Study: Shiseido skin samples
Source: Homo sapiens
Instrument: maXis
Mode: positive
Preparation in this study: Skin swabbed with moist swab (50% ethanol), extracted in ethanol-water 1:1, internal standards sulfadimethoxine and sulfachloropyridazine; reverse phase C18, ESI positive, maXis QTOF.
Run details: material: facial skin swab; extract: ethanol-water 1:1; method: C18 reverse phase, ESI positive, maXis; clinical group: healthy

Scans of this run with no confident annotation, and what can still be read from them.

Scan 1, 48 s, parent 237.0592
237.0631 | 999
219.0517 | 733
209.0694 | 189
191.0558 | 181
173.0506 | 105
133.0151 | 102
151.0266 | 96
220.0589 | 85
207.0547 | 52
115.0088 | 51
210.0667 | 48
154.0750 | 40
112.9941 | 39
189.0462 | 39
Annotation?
Ranked ion formulas (unconfirmed): C9H12ClF2N2O+, score 0.13.

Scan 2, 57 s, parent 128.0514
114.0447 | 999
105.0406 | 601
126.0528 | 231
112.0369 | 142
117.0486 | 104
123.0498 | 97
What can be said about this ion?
Tentative composition C6H10NS+. This scan alone may not settle the call. Much of the strong signal is not assigned to this ion.

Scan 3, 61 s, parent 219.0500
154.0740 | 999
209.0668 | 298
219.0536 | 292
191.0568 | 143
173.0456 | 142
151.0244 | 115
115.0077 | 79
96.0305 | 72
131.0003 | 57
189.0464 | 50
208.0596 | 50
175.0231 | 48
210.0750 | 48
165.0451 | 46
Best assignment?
Precursor loses CO to 191.0568, CH2O2 to 173.0456.

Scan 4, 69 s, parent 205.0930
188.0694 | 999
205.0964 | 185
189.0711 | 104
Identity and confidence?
Ranked ion formulas (unconfirmed): C9H12F3N2+, score 0.21.

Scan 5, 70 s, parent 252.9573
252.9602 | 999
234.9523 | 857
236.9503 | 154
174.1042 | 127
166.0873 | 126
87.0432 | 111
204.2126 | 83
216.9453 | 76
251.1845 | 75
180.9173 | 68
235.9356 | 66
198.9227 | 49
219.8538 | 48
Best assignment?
Likely inorganic or metal-containing ion. This scan alone may not settle the call. Estimated probability 0.69.

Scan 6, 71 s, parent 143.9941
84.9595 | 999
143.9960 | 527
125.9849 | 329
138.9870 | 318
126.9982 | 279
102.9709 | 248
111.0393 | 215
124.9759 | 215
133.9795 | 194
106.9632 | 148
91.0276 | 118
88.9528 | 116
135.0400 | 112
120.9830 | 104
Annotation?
Likely inorganic or metal-containing ion. This scan alone may not settle the call. Estimated probability 0.72.

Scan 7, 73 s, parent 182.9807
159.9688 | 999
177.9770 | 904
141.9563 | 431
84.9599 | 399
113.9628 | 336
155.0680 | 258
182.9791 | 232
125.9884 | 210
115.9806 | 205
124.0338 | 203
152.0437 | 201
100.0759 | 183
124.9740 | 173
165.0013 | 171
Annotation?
Likely inorganic or metal-containing ion. This scan alone may not settle the call. Estimated probability 0.56.

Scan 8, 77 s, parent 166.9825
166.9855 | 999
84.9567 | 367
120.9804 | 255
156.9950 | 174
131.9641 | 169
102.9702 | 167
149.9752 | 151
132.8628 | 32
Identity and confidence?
Likely inorganic or metal-containing ion. This scan alone may not settle the call. Estimated probability 0.58.

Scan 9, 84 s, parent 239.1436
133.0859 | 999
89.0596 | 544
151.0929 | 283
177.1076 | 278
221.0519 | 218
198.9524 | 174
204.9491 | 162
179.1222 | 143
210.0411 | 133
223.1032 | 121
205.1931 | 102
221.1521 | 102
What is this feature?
Precursor loses C2H4O2 to 179.1222. Fragments with one fitting formula: 89.0596 C4H9O2+. Commonly read as 89.0596 (polyethylene glycol unit), though other structures fit.

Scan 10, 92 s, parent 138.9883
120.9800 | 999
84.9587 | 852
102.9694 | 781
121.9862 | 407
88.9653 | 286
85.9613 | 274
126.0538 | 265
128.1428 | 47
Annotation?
Likely inorganic or metal-containing ion. This scan alone may not settle the call. Estimated probability 0.74.

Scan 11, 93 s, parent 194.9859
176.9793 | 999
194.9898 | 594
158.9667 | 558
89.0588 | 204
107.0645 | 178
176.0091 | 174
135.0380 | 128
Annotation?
Likely inorganic or metal-containing ion. This scan alone may not settle the call. Estimated probability 0.77.

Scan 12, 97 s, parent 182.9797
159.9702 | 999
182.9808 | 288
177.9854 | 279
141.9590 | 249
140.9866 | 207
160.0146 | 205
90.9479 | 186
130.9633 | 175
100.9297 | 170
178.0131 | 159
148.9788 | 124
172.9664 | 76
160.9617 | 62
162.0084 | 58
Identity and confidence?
Likely inorganic or metal-containing ion. This scan alone may not settle the call. Estimated probability 0.71.

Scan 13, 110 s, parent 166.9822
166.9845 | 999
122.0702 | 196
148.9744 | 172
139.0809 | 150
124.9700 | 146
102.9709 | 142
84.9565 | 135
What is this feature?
Likely inorganic or metal-containing ion. This scan alone may not settle the call. Estimated probability 0.58.

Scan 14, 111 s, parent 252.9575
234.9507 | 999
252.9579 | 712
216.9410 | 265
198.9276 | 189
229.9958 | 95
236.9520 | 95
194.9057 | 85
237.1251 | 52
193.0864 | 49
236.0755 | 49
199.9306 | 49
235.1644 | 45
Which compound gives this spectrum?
Likely inorganic or metal-containing ion. Estimated probability 0.80.

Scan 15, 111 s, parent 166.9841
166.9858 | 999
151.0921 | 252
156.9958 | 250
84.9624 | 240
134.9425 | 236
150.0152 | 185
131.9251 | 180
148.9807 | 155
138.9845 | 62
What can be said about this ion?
Likely inorganic or metal-containing ion. This scan alone may not settle the call. Estimated probability 0.61.
